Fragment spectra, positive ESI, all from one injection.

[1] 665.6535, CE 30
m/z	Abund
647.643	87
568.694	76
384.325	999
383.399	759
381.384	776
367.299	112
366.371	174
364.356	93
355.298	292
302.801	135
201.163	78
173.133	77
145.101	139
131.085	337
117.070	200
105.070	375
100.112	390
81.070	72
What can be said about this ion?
C42H85N2O3+; most likely C42H84N2O3 as [M+H]+. No structure assigned. The spectrum may be mixed. It comes off at 1422 s.

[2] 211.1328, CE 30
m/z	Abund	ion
211.133	394	C12H19O3+ precursor
193.122	44	C12H17O2+
169.085	40	C9H13O3+
165.127	50	C11H17O+
153.091	209	C9H13O2+
151.111	65	C10H15O+
151.075	112	C9H11O2+
149.060	999	C9H9O2+
128.019	47
123.080	246	C8H11O+
105.034	343	C7H5O+
91.055	69	C7H7+
Which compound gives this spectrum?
C12H19O3+; most likely C12H18O3 as [M+H]+. No structure assigned. The spectrum may be mixed. It comes off at 1424 s.

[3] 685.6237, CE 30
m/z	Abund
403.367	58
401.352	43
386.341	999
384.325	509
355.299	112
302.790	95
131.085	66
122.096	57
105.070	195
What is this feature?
Best ion formula, uncertain: C44H81N2O3+. It comes off at 1418 s.

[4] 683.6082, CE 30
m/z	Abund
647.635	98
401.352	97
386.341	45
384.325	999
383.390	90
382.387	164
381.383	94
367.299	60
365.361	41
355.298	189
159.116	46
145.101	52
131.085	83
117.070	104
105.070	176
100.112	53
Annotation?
Tentative formulas, best first: C42H84O4P+ (41% of fragment height). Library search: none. It comes off at 1420 s.

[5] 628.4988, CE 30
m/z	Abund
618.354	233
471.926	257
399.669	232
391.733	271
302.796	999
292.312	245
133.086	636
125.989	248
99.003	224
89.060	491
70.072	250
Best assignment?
Best ion formula, uncertain: C32H70NO10+. Some main peaks are unassigned, so the spectrum may be mixed. It comes off at 1424 s.

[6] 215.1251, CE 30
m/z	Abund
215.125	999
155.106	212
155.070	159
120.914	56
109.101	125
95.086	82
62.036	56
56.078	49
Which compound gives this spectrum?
Formula: undetermined. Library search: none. It comes off at 1419 s.

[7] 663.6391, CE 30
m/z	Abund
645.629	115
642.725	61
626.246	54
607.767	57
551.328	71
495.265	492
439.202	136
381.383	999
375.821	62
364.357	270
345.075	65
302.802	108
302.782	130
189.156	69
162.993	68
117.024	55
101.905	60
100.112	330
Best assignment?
Composition C42H83N2O3+; not identified further. This ion alone may not settle the call. The spectrum may be mixed. It comes off at 1422 s.

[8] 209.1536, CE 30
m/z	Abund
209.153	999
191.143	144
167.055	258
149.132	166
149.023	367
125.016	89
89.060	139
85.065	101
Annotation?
Precursor loses H2O to 191.143, C2H4O2 to 149.132. Formula: undetermined. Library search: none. The spectrum may be mixed. It comes off at 1427 s.

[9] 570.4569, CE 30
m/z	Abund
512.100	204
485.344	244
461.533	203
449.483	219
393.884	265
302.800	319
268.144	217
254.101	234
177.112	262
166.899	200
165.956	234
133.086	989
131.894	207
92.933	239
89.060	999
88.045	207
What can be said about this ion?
Best ion formula, uncertain: C29H64NO9+. The call may need more than this one scan. It comes off at 1424 s.

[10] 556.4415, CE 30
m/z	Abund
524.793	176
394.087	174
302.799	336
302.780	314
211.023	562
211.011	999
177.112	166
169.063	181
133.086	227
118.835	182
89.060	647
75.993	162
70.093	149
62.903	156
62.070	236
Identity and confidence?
Composition C28H62NO9+; not identified further. It comes off at 1427 s.

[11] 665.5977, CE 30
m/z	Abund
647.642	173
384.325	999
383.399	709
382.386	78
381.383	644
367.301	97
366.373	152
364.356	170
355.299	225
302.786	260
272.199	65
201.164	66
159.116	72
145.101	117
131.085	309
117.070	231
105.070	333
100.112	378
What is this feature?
Formula: undetermined. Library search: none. It comes off at 1424 s.

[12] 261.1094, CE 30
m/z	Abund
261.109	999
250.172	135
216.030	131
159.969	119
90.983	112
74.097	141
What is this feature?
Composition C13H18NaO4+; not identified further. This ion alone may not settle the call. It comes off at 1420 s.

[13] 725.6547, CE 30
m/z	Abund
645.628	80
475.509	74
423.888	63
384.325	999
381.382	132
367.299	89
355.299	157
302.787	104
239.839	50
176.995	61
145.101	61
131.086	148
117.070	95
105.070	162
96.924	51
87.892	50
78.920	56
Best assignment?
Formula: undetermined. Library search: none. The spectrum may be mixed. It comes off at 1427 s.

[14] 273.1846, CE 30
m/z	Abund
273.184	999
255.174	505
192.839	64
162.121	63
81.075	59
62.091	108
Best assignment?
Best ion formula, uncertain: C18H25O2+. It comes off at 1427 s.

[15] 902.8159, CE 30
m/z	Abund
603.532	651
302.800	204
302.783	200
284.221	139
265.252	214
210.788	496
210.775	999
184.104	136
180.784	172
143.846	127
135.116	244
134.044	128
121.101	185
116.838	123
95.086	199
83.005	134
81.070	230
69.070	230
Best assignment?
Best ion formula, uncertain: C57H108NO6+. Some main peaks are unassigned, so the spectrum may be mixed. It comes off at 1426 s.

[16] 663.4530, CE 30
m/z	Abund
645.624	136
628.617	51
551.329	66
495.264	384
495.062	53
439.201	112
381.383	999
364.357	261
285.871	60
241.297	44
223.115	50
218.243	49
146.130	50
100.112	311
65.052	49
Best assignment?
Formula: undetermined. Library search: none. It comes off at 1426 s.

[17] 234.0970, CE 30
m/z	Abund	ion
234.097	263	C9H16NO6+ precursor
217.107	575
216.138	104
188.092	738	C8H14NO4+
173.081	232	C8H13O4+
73.029	999	C3H5O2+
What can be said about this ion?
C9H16NO6+; most likely C9H15NO6 as [M+H]+. No structure assigned. The spectrum may be mixed. It comes off at 1424 s.

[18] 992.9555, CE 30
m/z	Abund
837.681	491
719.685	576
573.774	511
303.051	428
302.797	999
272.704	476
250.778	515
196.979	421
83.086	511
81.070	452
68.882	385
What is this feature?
Best ion formula, uncertain: C63H126NO6+. This scan alone may not settle the call. Some main peaks are unassigned, so the spectrum may be mixed. It comes off at 1419 s.

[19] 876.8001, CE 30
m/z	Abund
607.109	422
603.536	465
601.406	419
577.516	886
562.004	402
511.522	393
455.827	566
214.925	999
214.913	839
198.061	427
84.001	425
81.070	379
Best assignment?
Best ion formula, uncertain: C55H106NO6+. Some main peaks are unassigned, so the spectrum may be mixed. It comes off at 1424 s.

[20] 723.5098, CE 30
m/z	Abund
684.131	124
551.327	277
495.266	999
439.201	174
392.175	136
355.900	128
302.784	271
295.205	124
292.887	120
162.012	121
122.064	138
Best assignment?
Tentative formulas, best first: C38H77O8P2+ (54% of fragment height). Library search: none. The spectrum may be mixed. It comes off at 1419 s.

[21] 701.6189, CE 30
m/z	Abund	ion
401.352	207
384.325	999
367.298	54
355.299	144
131.085	76	C10H11+
117.070	53	C9H9+
105.070	83	C8H9+
What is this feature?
Best ion formula, uncertain: C44H81N2O4+. It comes off at 1421 s.
Possible structures for C44H80N2O4 [M+H]+ (probability): CCCCCCC(O)CCCCCCCCCCC(=O)NCc1cccc(CNC(=O)CCCCCCCCCCC(O)CCCCCC)c1 0.51 | other 0.49

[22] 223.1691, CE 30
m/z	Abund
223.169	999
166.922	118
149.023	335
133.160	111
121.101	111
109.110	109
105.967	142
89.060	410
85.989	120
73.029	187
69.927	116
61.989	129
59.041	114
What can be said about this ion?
Best ion formula, uncertain: C14H23O2+. The call may need more than this one scan. It comes off at 1422 s.

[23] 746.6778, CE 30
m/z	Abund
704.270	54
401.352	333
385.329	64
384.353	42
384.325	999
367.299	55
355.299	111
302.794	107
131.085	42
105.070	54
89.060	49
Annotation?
Tentative formulas, best first: C44H93NO5P+ (61% of fragment height). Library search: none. It comes off at 1422 s.

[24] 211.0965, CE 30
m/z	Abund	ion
193.122	63
165.127	67
153.091	200	C9H13O2+
151.075	97	C9H11O2+
149.060	999	C9H9O2+
123.080	253	C8H11O+
105.034	344	C7H5O+
91.055	89	C7H7+
89.060	44	C4H9O2+
Which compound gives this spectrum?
[M+H]+ of C11H14O4; a weak lead is 2-(2-Hydroxyethoxy)ethyl benzoate, O=C(OCCOCCO)c1ccccc1 or something close to it. The spectrum may be mixed. It comes off at 1420 s.
Possible structures for C11H14O4 [M+H]+ (probability): 2-(2-Hydroxyethoxy)ethyl benzoate, O=C(OCCOCCO)c1ccccc1 0.46 | other 0.54

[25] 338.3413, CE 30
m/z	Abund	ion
338.341	713	C22H44NO+ precursor
321.315	500	C22H41O+
303.303	323
302.789	999
234.222	381
171.137	320
163.147	302
149.132	361	C11H17+
135.117	635	C10H15+
121.101	431	C9H13+
114.091	367	C6H12NO+
111.117	627	C8H15+
101.060	347
97.101	581	C7H13+
95.086	394	C7H11+
83.086	809	C6H11+
71.086	445	C5H11+
69.070	388	C5H9+
Which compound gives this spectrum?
Composition C22H44NO+; not identified further. It comes off at 1423 s.

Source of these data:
Acquired on: Thermo Q Exactive HF-X Orbitrap
Study design: Hep3B liver cells expressing wild type or I148M mutant PNPLA3 were grown with or without oleic acid to study effects on the cellular lipidome. The design crosses genotype with oleic acid supplementation, with three biological replicates and technical injections each.
Run type: pooled QC
Method: data-dependent MS2, positive mode
Run details: material: Hep3B Cells; chromatography: Reversed phase; Thermo Accucore C30 (150 x 2.1mm,2.6um)
Project: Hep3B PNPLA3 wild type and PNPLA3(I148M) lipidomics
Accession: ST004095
